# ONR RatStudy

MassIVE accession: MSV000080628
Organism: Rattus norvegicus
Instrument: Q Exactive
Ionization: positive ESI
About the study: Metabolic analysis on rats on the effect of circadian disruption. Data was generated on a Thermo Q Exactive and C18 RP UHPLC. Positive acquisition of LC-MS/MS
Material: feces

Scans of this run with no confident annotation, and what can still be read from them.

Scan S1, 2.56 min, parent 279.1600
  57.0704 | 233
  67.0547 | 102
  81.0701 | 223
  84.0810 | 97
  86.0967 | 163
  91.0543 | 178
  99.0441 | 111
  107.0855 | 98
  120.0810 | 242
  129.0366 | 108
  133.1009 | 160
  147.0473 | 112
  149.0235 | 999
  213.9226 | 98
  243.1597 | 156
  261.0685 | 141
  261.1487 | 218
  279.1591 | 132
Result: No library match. Formula: undetermined. Losses from the precursor: H2O to 261.1487, C6H10O4 to 133.1009. Low-mass fragments fit 133.1009 C10H13+, 120.0810 C8H10N+, 107.0855 C8H11+, 91.0543 C7H7+, 86.0967 C5H12N+, 84.0810 C5H10N+, 81.0701 C6H9+, 67.0547 C5H7+, 57.0704 C4H9+. Possible markers: 120.0810 (phenylalanine immonium), 91.0543 (benzyl or tropylium), 86.0967 (leucine or isoleucine immonium).

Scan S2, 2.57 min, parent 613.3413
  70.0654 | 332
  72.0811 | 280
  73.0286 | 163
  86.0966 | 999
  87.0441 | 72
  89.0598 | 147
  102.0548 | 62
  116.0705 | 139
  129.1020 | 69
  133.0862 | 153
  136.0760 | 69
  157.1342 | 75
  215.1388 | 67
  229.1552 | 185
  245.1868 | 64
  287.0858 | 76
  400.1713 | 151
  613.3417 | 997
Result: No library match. Formula: undetermined. Low-mass fragments fit 157.1342 C8H17N2O+, 116.0705 C5H10NO2+, 102.0548 C4H8NO2+, 89.0598 C4H9O2+, 87.0441 C4H7O2+, 86.0966 C5H12N+, 73.0286 C3H5O2+, 72.0811 C4H10N+, 70.0654 C4H8N+. Possible markers: 86.0966 (leucine or isoleucine immonium), 70.0654 (proline immonium).

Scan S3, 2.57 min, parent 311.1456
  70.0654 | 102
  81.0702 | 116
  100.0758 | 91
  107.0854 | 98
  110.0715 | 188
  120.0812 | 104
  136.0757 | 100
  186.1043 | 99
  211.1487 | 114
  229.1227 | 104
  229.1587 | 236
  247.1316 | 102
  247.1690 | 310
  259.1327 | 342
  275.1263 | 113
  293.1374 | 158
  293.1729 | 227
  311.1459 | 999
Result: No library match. Formula: undetermined. Low-mass fragments fit 107.0854 C8H11+, 81.0702 C6H9+, 70.0654 C4H8N+. Possible markers: 70.0654 (proline immonium).

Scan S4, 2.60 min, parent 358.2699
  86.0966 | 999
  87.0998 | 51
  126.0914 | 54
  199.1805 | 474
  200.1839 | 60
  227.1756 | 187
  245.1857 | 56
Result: Likely formula C18H35N3O4 ([M+H]+, ion C18H36N3O4+). (p = 0.98).
Peak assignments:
  m/z 86.0966 C5H12N+
  m/z 126.0914 C7H12NO+
  m/z 199.1805 C11H23N2O+
  m/z 227.1756 C12H23N2O2+
  m/z 245.1857 C12H25N2O3+
Chance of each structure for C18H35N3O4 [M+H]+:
  Leu-leu-leu, CC(C)CC(N)C(=O)NC(CC(C)C)C(=O)NC(CC(C)C)C(=O)O: 15%
  Ile-Ile-Ile, CCC(C)C(N)C(=O)NC(C(=O)NC(C(=O)O)C(C)CC)C(C)CC: 4%
  none of these: 81%

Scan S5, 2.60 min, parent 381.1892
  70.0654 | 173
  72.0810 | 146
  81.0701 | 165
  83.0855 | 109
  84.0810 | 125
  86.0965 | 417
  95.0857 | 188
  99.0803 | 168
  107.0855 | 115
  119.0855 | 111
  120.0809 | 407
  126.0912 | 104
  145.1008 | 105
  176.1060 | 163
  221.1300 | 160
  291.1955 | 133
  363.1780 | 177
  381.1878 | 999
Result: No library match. Candidate ion formulas, none certain: C15H29N2O9+ (score 0.12, explains 95%). Losses from the precursor: H2O to 363.1780. Low-mass fragments fit 145.1008 C11H13+, 120.0809 C8H10N+, 119.0855 C9H11+, 107.0855 C8H11+, 95.0857 C7H11+, 86.0965 C5H12N+, 84.0810 C5H10N+, 83.0855 C6H11+, 81.0701 C6H9+, 72.0810 C4H10N+, 70.0654 C4H8N+. Possible markers: 120.0809 (phenylalanine immonium), 86.0965 (leucine or isoleucine immonium), 84.0810 (lysine or pipecolate immonium).

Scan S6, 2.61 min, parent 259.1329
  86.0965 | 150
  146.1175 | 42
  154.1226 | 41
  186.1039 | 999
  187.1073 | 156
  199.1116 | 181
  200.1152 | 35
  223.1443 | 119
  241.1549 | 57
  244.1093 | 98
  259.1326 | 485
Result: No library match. Formula: undetermined. Losses from the precursor: C2H4O2 to 199.1116. Low-mass fragments fit 86.0965 C5H12N+.

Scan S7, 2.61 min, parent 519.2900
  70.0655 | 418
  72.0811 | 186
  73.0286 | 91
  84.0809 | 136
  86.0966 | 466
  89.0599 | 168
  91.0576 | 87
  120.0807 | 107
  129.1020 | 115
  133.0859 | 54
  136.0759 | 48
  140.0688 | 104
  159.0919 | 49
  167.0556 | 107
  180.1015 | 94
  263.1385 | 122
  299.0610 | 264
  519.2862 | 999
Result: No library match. Formula: undetermined. Low-mass fragments fit 120.0807 C8H10N+, 89.0599 C4H9O2+, 86.0966 C5H12N+, 84.0809 C5H10N+, 73.0286 C3H5O2+, 72.0811 C4H10N+, 70.0655 C4H8N+. Possible markers: 120.0807 (phenylalanine immonium), 89.0599 (polyethylene glycol unit), 86.0966 (leucine or isoleucine immonium).

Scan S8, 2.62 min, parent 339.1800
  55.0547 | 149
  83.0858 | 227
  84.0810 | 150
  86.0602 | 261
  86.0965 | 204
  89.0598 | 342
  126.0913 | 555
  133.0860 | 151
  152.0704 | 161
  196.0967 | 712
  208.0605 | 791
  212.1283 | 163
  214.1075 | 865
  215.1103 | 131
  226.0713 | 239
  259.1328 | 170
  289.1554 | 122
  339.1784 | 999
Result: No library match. Candidate ion formulas, none certain: C12H28N4O5P+ (score 0.28, explains 96%). Low-mass fragments fit 89.0598 C4H9O2+, 86.0965 C5H12N+, 86.0602 C4H8NO+, 84.0810 C5H10N+, 83.0858 C6H11+, 55.0547 C4H7+. Possible markers: 89.0598 (polyethylene glycol unit), 86.0965 (leucine or isoleucine immonium), 84.0810 (lysine or pipecolate immonium).
